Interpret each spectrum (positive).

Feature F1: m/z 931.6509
477.3159 [1.000];
478.3176 [0.285];
153.0537 [0.193];
365.1913 [0.126];
479.3176 [0.088];
537.3859 [0.084] <C33H54NaO4+>;
417.2947 [0.072];
538.4034 [0.064];
305.1678 [0.062] <C16H26NaO4+>;
171.0629 [0.047];
193.0474 [0.039];
315.7607 [0.038];
413.2904 [0.037];
144.1894 [0.036];
241.0627 [0.035];
366.1907 [0.034];
154.0587 [0.033];
359.0366 [0.032];
497.2532 [0.032];
161.8706 [0.032];
395.2405 [0.032];
887.0587 [0.032]
Likely formula C26H46O6 ([2M+Na]+, ion C52H92NaO12+). This ion alone may not settle the call. Confidence 0.84. It comes off at 7.9 min.

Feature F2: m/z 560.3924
560.3909 [1.000] <C31H55NNaO6+ (precursor)>;
236.1254 [0.417];
448.2613 [0.280] <C23H39NNaO6+>;
500.3676 [0.250] <C29H51NNaO4+ (loss of C2H4O2)>;
388.2394 [0.246];
190.1197 [0.233] <C10H17NNaO+>;
501.3744 [0.227];
216.0944 [0.213];
503.3412 [0.173];
336.1373 [0.160] <C15H23NNaO6+>;
179.0661 [0.156] <C8H12NaO3+>;
162.1277 [0.132] <C11H16N+>;
163.1111 [0.122] <C11H15O+>;
208.1325 [0.118];
276.1191 [0.105];
449.2679 [0.094];
209.1162 [0.086];
217.0934 [0.085];
502.3749 [0.080];
171.0927 [0.075];
254.1401 [0.074] <C13H20NO4+>;
172.1089 [0.072] <C10H15NNa+>
Likely formula C31H55NO6 ([M+Na]+, ion C31H55NNaO6+). A better scan would help confirm this. Confidence 0.78. It comes off at 8.0 min.

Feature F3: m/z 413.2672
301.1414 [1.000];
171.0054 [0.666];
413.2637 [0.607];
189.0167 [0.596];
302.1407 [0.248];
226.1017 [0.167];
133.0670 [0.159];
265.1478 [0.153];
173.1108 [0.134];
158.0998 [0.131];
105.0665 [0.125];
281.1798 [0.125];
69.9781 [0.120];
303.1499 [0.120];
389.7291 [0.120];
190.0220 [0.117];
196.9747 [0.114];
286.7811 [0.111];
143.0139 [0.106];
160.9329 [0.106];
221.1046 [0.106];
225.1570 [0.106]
Tentatively Diisooctyl phthalate, CC(C)CCCCCOC(=O)c1ccccc1C(=O)OCCCCCC(C)C or a related isomer (C24H38O4, [M+Na]+). It comes off at 8.0 min.

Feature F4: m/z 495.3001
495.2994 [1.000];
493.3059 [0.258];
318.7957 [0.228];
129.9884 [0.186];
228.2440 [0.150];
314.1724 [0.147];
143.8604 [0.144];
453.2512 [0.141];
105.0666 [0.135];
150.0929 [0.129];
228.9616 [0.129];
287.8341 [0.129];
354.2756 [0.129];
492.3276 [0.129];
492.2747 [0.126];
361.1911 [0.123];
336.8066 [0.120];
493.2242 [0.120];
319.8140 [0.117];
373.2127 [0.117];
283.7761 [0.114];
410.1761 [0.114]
Composition C29H45NaO3P+; not identified further. This ion alone may not settle the call. Some main peaks are unassigned, so the spectrum may be mixed. It comes off at 8.0 min.

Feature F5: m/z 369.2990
127.0391 [1.000] <C6H7O3+>;
99.0426 [0.835] <C5H7O2+>;
143.0745 [0.245];
183.0684 [0.214];
100.0469 [0.135];
99.0612 [0.122];
65.8952 [0.115];
325.1355 [0.115];
252.1746 [0.108];
131.0751 [0.106];
140.0470 [0.106];
229.1918 [0.106];
196.0692 [0.104];
195.0700 [0.101];
233.0911 [0.101];
128.0169 [0.099];
210.1366 [0.092];
335.1092 [0.092];
191.0599 [0.090];
221.0898 [0.090];
264.1537 [0.090];
356.0943 [0.090]
Best ion formula, uncertain: C22H41O4+. A better scan would help confirm this. Confidence 0.77. It comes off at 8.1 min.

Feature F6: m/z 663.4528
495.2633 [1.000] <C30H40O4P+>;
439.1987 [0.642] <C26H32O4P+>;
383.1390 [0.579] <C22H24O4P+>;
551.3245 [0.488] <C34H48O4P+>;
496.2683 [0.420];
327.0765 [0.330];
552.3350 [0.270];
440.2012 [0.262];
251.0434 [0.213] <C12H12O4P+>;
307.1064 [0.181] <C16H20O4P+>;
608.3885 [0.159];
384.1405 [0.144];
663.4476 [0.135] <C42H64O4P+ (precursor)>;
328.0813 [0.124];
607.3952 [0.117] <C38H56O4P+ (loss of C4H8)>;
249.0725 [0.094];
147.1123 [0.091];
660.4207 [0.090];
385.1398 [0.084];
371.1539 [0.080];
553.3418 [0.078] <C34H50O4P+>;
605.7278 [0.075]
[M+H]+ of C42H63O4P, probably Tris(2,4-di-tert-butylphenyl)phosphate, CC(C)(C)c1ccc(OP(=O)(Oc2ccc(C(C)(C)C)cc2C(C)(C)C)Oc2ccc(C(C)(C)C)cc2C(C)(C)C)c(C(C)(C)C)c1. Class: Organic phosphoric acids and derivatives. Confidence 0.78. It comes off at 8.1 min.
Possible structures for C42H63O4P [M+H]+ (probability): Tris(2,4-di-tert-butylphenyl)phosphate, CC(C)(C)c1ccc(OP(=O)(Oc2ccc(C(C)(C)C)cc2C(C)(C)C)Oc2ccc(C(C)(C)C)cc2C(C)(C)C)c(C(C)(C)C)c1, p=0.78; something else, p=0.22

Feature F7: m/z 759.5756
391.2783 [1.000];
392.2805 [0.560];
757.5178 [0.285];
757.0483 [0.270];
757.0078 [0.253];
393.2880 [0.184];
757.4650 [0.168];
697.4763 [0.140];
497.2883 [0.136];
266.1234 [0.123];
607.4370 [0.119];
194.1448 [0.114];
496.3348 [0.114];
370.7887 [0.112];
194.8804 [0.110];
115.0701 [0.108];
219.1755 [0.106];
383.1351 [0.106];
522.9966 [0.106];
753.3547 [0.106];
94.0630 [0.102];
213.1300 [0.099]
Best ion formula, uncertain: C44H80NaO8+. A better scan would help confirm this. It comes off at 8.1 min.

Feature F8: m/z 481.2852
481.2815 [1.000];
176.1061 [0.123];
222.1060 [0.078];
194.1169 [0.066] <C11H16NO2+>;
149.1210 [0.051];
341.2577 [0.046];
262.0965 [0.043];
195.1227 [0.040];
289.8322 [0.040];
479.2792 [0.040];
150.8859 [0.039];
393.3279 [0.037];
134.0911 [0.036];
346.3544 [0.036];
205.1002 [0.035];
166.1231 [0.034] <C10H16NO+>;
223.1055 [0.034];
352.2430 [0.034];
409.1898 [0.034] <C25H26N2NaO2+ (loss of C5H12)>;
121.1000 [0.034];
139.1108 [0.034];
258.2056 [0.034]
Best ion formula, uncertain: C30H38N2NaO2+. This ion alone may not settle the call. Confidence 0.79. It comes off at 8.1 min.

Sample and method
Instrument: maXis
Run details: run type: standard; extract: methanol; dose: 10 µM
Project: NIH Pharmacologically Active Library
